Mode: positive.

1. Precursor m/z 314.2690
81.0701 12 C6H9+
91.0543 100 C7H7+
92.0577 54
93.0699 8 C7H9+
95.0856 19 C7H11+
107.0857 9 C8H11+
109.1010 9 C8H13+
121.1012 14 C9H13+ (loss of C9H23NO3)
130.1593 8 C8H20N+ (loss of C10H16O3)
133.1016 8 C10H13+ (loss of C8H23NO3)
135.1168 11 C10H15+ (loss of C8H21NO3)
149.0236 39
150.0267 29
173.1731 8
279.1749 16
279.2319 35 C18H31O2+ (loss of H2O + NH3)
282.2426 20 C17H32NO2+ (loss of CH4O)
297.2418 11 C18H33O3+ (loss of NH3)
What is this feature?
Likely formula C18H35NO3 ([M+H]+, ion C18H36NO3+). A better scan would help confirm this. It comes off at 625 s.

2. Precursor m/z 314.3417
81.0701 4 C6H9+
83.0857 6 C6H11+
93.0700 4
95.0856 6 C7H11+
97.1012 7 C7H13+
107.0856 5
109.1013 9 C8H13+
121.1011 5
133.1011 5
137.0963 4
247.1694 5
269.1533 5
279.2320 18
282.1494 4
283.1911 4
296.3315 100 C20H42N+ (loss of H2O)
297.2410 4
314.3425 35 C20H44NO+ (precursor)
Which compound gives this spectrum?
Likely formula C20H43NO ([M+H]+, ion C20H44NO+). It comes off at 609 s.
Ranked candidates for C20H43NO [M+H]+: 0.19 Paecilaminol, CCC(C)CC(C)CCCCCCCCCCC(O)C(C)N | 0.03 1-aminoicosan-2-ol, CCCCCCCCCCCCCCCCCCC(O)CN | 0.78 none of these

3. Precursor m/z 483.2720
81.0700 2
83.0858 2
86.0966 5
97.1012 2
98.9842 16 H4O4P+
104.1071 49
105.1104 12
117.0547 76 C5H9O3+
121.1013 2
125.0000 3
136.9999 5 C3H6O4P+
155.0105 100 C3H8O5P+
184.0734 7
197.0211 25 C5H10O6P+
211.0369 2
253.0473 36 C8H14O7P+
311.2584 27 C19H35O3+ (loss of C3H9O6P)
447.2522 2
Annotation?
Likely the lipid LPG 16:1 (C22H43O9P, [M+H]+). It comes off at 613 s.

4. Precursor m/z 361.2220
81.0701 12 C6H9+
83.0493 14 C5H7O+
91.0543 16 C7H7+
93.0699 11 C7H9+
105.0699 9 C8H9+
107.0856 10 C8H11+
117.0699 9 C9H9+
119.0856 17 C9H11+
121.1012 9 C9H13+
127.1118 11 C8H15O+
129.0182 100 C5H5O4+
131.0856 22 C10H11+
147.0804 13 C10H11O+
149.0961 15 C10H13O+
159.0806 10 C11H11O+
161.0961 8 C11H13O+
185.0809 44 C9H13O4+ (loss of C9H20O3)
329.2117 8
Annotation?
Tentatively Tributyl citrate, CCCCOC(=O)CC(O)(CC(=O)OCCCC)C(=O)OCCCC or a related isomer (C18H32O7, [M+H]+). It comes off at 628 s.

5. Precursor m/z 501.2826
81.0701 1
83.0858 1
93.0702 1
95.0856 2
98.9842 7 H4O4P+
107.0857 2
109.1011 1
117.0547 100 C5H9O3+
119.0855 1
121.1016 2
145.1011 1
155.0105 13 C3H8O5P+
173.0212 5 C3H10O6P+
197.0211 4 C5H10O6P+
247.0586 2
253.0472 7 C8H14O7P+
311.2583 6 C19H35O3+ (loss of C3H11O7P)
329.2690 25 C19H37O4+ (loss of C3H9O6P)
Which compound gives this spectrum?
Tentatively the lipid LPG 16:0;O (C22H45O10P, [M+H]+). It comes off at 607 s.

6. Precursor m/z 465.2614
81.0701 7 C6H9+
83.0857 12 C6H11+
93.0700 4 C7H9+
95.0856 7 C7H11+
97.1013 9 C7H13+
98.9842 9 H4O4P+
107.0856 6 C8H11+
109.1013 4 C8H13+
117.0547 11 C5H9O3+
119.0856 3
121.1013 8 C9H13+
135.1167 5 C10H15+
136.9999 7 C3H6O4P+
155.0105 25 C3H8O5P+
237.2215 8 C16H29O+
253.0473 13 C8H14O7P+
311.2583 100 C19H35O3+ (loss of C3H7O5P)
447.2504 6 C22H40O7P+ (loss of H2O)
Identity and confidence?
Ion formula probably C22H42O8P+. It comes off at 612 s.

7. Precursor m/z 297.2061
81.0701 36 C6H9+
91.0543 39 C7H7+
93.0700 34 C7H9+
95.0856 36 C7H11+
107.0856 56 C8H11+ (loss of C9H18O4)
117.0699 39 C9H9+ (loss of C8H20O4)
119.0856 37 C9H11+ (loss of C8H18O4)
131.0856 36 C10H11+ (loss of C7H18O4)
135.0805 51 C9H11O+ (loss of C8H18O3)
141.0699 41 C11H9+ (loss of C6H20O4)
157.1012 38 C12H13+ (loss of C5H16O4)
159.1169 73 C12H15+ (loss of C5H14O4)
163.0754 36 C10H11O2+ (loss of C7H18O2)
173.1326 45
183.1169 100 C14H15+ (loss of C3H14O4)
201.1274 84 C14H17O+ (loss of C3H12O3)
233.1538 57 C15H21O2+ (loss of C2H8O2)
265.1809 55 C16H25O3+ (loss of CH4O)
What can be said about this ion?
Likely formula C17H28O4 ([M+H]+, ion C17H29O4+). It comes off at 612 s.
Ranked candidates for C17H28O4 [M+H]+: 0.15 COC(=O)CCCC=CCC=CCC=CCC(OC)OC (in silico) | 0.85 none of these

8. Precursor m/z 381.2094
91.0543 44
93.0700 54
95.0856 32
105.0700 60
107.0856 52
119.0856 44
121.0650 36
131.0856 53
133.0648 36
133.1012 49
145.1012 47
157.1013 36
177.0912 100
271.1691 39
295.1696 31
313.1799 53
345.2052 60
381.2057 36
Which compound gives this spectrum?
Small ions: 157.1013 C12H13+, 145.1012 C11H13+, 133.1012 C10H13+, 131.0856 C10H11+, 121.0650 C8H9O+, 119.0856 C9H11+, 107.0856 C8H11+, 105.0700 C8H9+, 95.0856 C7H11+, 93.0700 C7H9+, 91.0543 C7H7+. Commonly read as 91.0543 (benzyl or tropylium), though other structures fit. Formula: undetermined. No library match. It comes off at 608 s.

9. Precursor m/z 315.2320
81.0701 34 C6H9+
105.0700 33 C8H9+
107.0855 37 C8H11+
117.0699 36 C9H9+ (loss of C12H22O2)
119.0857 37 C9H11+ (loss of C12H20O2)
121.1013 34 C9H13+ (loss of C12H18O2)
131.0856 48 C10H11+ (loss of C11H20O2)
133.1012 38 C10H13+ (loss of C11H18O2)
145.1013 47 C11H13+ (loss of C10H18O2)
157.1014 39 C12H13+ (loss of C9H18O2)
159.1170 46 C12H15+ (loss of C9H16O2)
171.1169 42 C13H15+ (loss of C8H16O2)
173.1326 35 C13H17+ (loss of C8H14O2)
255.1744 76 C18H23O+ (loss of C3H8O)
272.0885 64
273.0969 100
283.1693 47
315.2322 85 C21H31O2+ (precursor)
Which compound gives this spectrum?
The ion is C21H31O2+. It comes off at 626 s.

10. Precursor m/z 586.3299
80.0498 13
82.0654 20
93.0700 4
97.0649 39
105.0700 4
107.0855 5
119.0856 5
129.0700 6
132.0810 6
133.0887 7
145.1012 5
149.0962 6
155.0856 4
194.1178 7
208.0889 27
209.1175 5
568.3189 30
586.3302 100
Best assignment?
Losses from the precursor: H2O to 568.3189. Tentative formulas, best first: C33H49NO6P+ (score 0.82, explains 100%); C34H49ClNO5+ (score 0.17, explains 100%). Assuming C33H49NO6P+: main product ions: 568.3189 C33H47NO5P+, 209.1175 C12H17O3+, 194.1178 C11H16NO2+, 155.0856 C12H11+, 149.0962 C10H13O+, 145.1012 C11H13+, 132.0810 C9H10N+, 129.0700 C10H9+, 119.0856 C9H11+, 107.0855 C8H11+, 105.0700 C8H9+, 97.0649 C6H9O+, 93.0700 C7H9+, 82.0654 C5H8N+, 80.0498 C5H6N+. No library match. It comes off at 619 s.

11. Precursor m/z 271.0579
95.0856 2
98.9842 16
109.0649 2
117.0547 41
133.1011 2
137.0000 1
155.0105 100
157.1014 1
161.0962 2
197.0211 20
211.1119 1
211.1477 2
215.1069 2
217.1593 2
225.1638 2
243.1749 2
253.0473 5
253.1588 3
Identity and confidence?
Tentative formulas, best first: C8H16O8P+ (score 0.82, explains 67%); C13H12NaO5+ (score 0.14, explains 67%). Top candidate: [M+H]+ of C8H15O8P. Assuming C8H16O8P+: fragment formulas: 253.0473 C8H14O7P+, 197.0211 C5H10O6P+, 155.0105 C3H8O5P+, 117.0547 C5H9O3+, 98.9842 H4O4P+. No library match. It comes off at 613 s.

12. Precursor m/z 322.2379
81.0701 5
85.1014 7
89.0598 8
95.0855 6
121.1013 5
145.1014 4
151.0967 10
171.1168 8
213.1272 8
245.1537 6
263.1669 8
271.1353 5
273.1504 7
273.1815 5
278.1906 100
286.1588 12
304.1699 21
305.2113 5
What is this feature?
Likely formula C19H28O3 ([M+NH4]+, ion C19H32NO3+). Some main peaks are unassigned, so the spectrum may be mixed. It comes off at 618 s.

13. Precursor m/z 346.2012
81.0700 19 C6H9+
93.0701 22 C7H9+
95.0856 39 C7H11+
99.0442 48 C5H7O2+
107.0857 30 C8H11+
109.1012 42 C8H13+
121.1014 42 C9H13+
133.1013 25 C10H13+
135.1168 28 C10H15+
223.1121 43
237.1650 33
240.2323 40
265.1225 100 C18H17O2+ (loss of C2H11NO2)
269.1538 22 C18H21O2+ (loss of C2H7NO2)
297.1495 88 C19H21O3+ (loss of CH7NO)
297.1852 58
329.1758 19 C20H25O4+ (loss of NH3)
329.2112 25
What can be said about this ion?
Ion formula probably C20H28NO4+. It comes off at 617 s.

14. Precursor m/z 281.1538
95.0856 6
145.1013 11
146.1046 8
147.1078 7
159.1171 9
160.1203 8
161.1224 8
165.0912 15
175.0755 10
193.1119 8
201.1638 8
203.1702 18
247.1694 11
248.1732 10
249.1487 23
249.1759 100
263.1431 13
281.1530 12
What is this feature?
The ion is C19H21O2+. A better scan would help confirm this. Some main peaks are unassigned, so the spectrum may be mixed. It comes off at 615 s.

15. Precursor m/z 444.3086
81.0702 3
83.0858 17 C6H11+
93.0699 2
95.0857 2
98.9843 11 H4O4P+
101.0962 21 C6H13O+
107.0856 3
109.1013 3
119.0858 2
124.9998 4
133.1016 3
143.0107 11 C2H8O5P+
199.0732 100 C6H16O5P+
225.0891 3
243.0994 3
299.1622 80 C12H28O6P+ (loss of C8H19NO)
399.2512 47 C18H40O7P+ (loss of C2H7N)
427.2447 3
Which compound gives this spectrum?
Likely formula C20H43O7P ([M+NH4]+, ion C20H47NO7P+). It comes off at 622 s.
Ranked candidates for C20H43O7P [M+NH4]+: 0.10 CCCCCCOCCOP(=O)(OCCOCCCC)OCCOCCCC (in silico) | 0.90 none of these

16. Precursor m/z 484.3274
81.0701 28 C6H9+
93.0700 29 C7H9+
95.0856 50 C7H11+
105.0701 23 C8H9+
107.0858 50 C8H11+
109.0649 29 C7H9O+
109.1013 41 C8H13+
119.0855 27 C9H11+
121.1011 32 C9H13+
131.0857 22 C10H11+
133.1013 37 C10H13+
135.0806 23 C9H11O+
145.1013 28 C11H13+
149.0962 27 C10H13O+
177.0910 22 C11H13O2+
183.1017 37 C10H15O3+
312.2618 100
417.2652 29
What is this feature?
Likely formula C26H42O7 ([M+NH4]+, ion C26H46NO7+). It comes off at 621 s.

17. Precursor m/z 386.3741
81.0700 9 C6H9+
93.0700 6 C7H9+
95.0856 9 C7H11+
107.0857 8 C8H11+
109.1013 9 C8H13+
119.0856 6 C9H11+
121.1012 8 C9H13+
133.1014 9 C10H13+
142.1593 23 C9H20N+
147.1169 6 C11H15+
170.1541 23 C10H20NO+
172.1699 28 C10H22NO+
212.1647 82 C12H22NO2+ (loss of C10H26N2)
313.3218 100 C19H41N2O+ (loss of C3H7NO)
319.2266 6
337.1794 9
341.3167 53 C20H41N2O2+ (loss of C2H7N)
369.2444 5
What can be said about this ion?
Ion formula probably C22H48N3O2+. It comes off at 629 s.

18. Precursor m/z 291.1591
81.0702 5 C6H9+
93.0700 6 C7H9+ (loss of C10H14O4)
95.0856 7 C7H11+ (loss of C10H12O4)
107.0857 7 C8H11+ (loss of C9H12O4)
119.0857 7 C9H11+ (loss of C8H12O4)
121.1013 5 C9H13+ (loss of C8H10O4)
133.1013 5 C10H13+ (loss of C7H10O4)
145.1013 5 C11H13+ (loss of C6H10O4)
159.1173 5 C12H15+ (loss of C5H8O4)
171.1167 5 C13H15+ (loss of C4H8O4)
185.1328 5 C14H17+ (loss of C3H6O4)
189.1277 5 C13H17O+ (loss of C4H6O3)
213.1638 5 C16H21+ (loss of CH2O4)
231.1744 5
234.0880 8 C13H14O4+•
259.1693 15
273.1866 5
291.1609 100 C17H23O4+ (precursor)
Best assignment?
Likely formula C17H22O4 ([M+H]+, ion C17H23O4+). It comes off at 627 s.

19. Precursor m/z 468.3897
85.1014 3
87.0442 2
89.0598 100
107.0703 1
133.0860 67
151.0965 2
177.1123 18
195.1228 5 C8H19O5+
221.1374 1
239.1490 4 C10H23O6+
283.1754 70 C12H27O7+ (loss of C12H27N)
What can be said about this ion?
Likely formula C24H50O7 ([M+NH4]+, ion C24H54NO7+). It comes off at 630 s.
Ranked candidates for C24H50O7 [M+NH4]+: 0.29 Hexaethylene glycol monododecyl ether, CCCCCCCCCCCCOCCOCCOCCOCCOCCOCCO | 0.05 CCCCCCCCCCC(C)OCCOCCOCCOCCOCCOCCO (in silico) | 0.66 none of these

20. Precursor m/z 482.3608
86.0966 9 C5H12N+
95.0858 1
104.1071 100 C5H14NO+
125.0000 5 C2H6O4P+
133.1013 1
184.0735 13 C5H15NO4P+
482.3611 21 C24H53NO6P+ (precursor)
Best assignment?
Likely the lipid LPC O-16:0 (C24H52NO6P, [M+H]+). It comes off at 613 s.

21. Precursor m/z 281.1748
81.0701 8 C6H9+
95.0857 6 C7H11+ (loss of C9H14O4)
107.0856 15 C8H11+ (loss of C8H14O4)
109.1013 5 C8H13+ (loss of C8H12O4)
111.0442 10 C6H7O2+ (loss of C10H18O2)
119.0857 6 C9H11+ (loss of C7H14O4)
125.0597 5 C7H9O2+ (loss of C9H16O2)
137.0598 100 C8H9O2+ (loss of C8H16O2)
161.0963 5 C11H13O+ (loss of C5H12O3)
175.1483 7 C13H19+ (loss of C3H6O4)
185.1327 8 C14H17+ (loss of C2H8O4)
203.1433 14 C14H19O+ (loss of C2H6O3)
213.1276 10 C15H17O+ (loss of CH8O3)
221.1539 9 C14H21O2+ (loss of C2H4O2)
231.1382 8 C15H19O2+ (loss of CH6O2)
249.1491 53 C15H21O3+ (loss of CH4O)
249.1756 7
267.1593 48 C15H23O4+ (loss of CH2)
Annotation?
Likely formula C16H24O4 ([M+H]+, ion C16H25O4+). It comes off at 611 s.

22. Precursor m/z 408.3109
79.0545 51 C6H7+
81.0701 64 C6H9+
91.0543 76 C7H7+
93.0700 89 C7H9+
95.0856 66 C7H11+
105.0699 73 C8H9+
117.0700 80 C9H9+
119.0856 82 C9H11+
121.1012 56 C9H13+
129.0699 67 C10H9+
131.0856 88 C10H11+
133.1012 67 C10H13+
143.0857 68 C11H11+
145.1014 62 C11H13+
157.1014 60 C12H13+
171.1170 52 C13H15+
183.1169 55 C14H15+
195.1229 100
Which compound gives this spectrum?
Likely formula C24H38O4 ([M+NH4]+, ion C24H42NO4+). It comes off at 631 s.

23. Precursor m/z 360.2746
81.0701 2
91.0544 3
93.0699 2
95.0492 2
95.0856 2
105.0336 47 C7H5O+
107.0856 2
109.1013 12 C8H13+
119.0856 9 C9H11+
127.1118 24 C8H15O+
149.0600 2
163.0755 100 C10H11O2+ (loss of C9H27NO3)
237.1279 3
240.2684 2
269.1537 2
279.1383 4
311.0603 2
311.1649 5
What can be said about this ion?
Ion formula probably C19H38NO5+. It comes off at 622 s.

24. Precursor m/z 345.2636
81.0700 35 C6H9+
93.0700 33 C7H9+
95.0855 44 C7H11+
105.0699 39 C8H9+
107.0855 39 C8H11+
119.0856 100 C9H11+
121.1013 32 C9H13+
133.1014 45 C10H13+
137.0963 61 C9H13O+
145.1012 32 C11H13+
147.0805 36 C10H11O+ (loss of C9H26O4)
147.1171 34 C11H15+ (loss of C8H22O5)
165.0912 77 C10H13O2+ (loss of C9H24O3)
237.1277 37
265.1588 61
285.1849 52
313.1802 93
327.1957 44
Best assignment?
Ion formula probably C19H37O5+. It comes off at 627 s.

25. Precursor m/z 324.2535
81.0702 3
95.0856 3
119.0855 3
131.0858 2
133.1013 2
145.1013 9 C11H13+ (loss of C8H21NO3)
159.1170 8 C12H15+ (loss of C7H19NO3)
173.1326 2
191.1071 6
201.1639 11
205.1220 5
215.1441 3
219.1743 2
229.1586 2
243.1385 4
247.1694 100 C16H23O2+ (loss of C3H11NO)
275.1642 4
279.1958 21 C17H27O3+ (loss of C2H7N)
Annotation?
Likely formula C19H30O3 ([M+NH4]+, ion C19H34NO3+). It comes off at 617 s.

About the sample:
Source given for the study: Ocean Environmental Samples
Instrument: Q Exactive
Study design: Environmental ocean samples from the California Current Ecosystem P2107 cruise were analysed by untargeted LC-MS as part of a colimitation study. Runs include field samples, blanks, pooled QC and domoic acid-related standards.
Method: Q Exactive
Dataset: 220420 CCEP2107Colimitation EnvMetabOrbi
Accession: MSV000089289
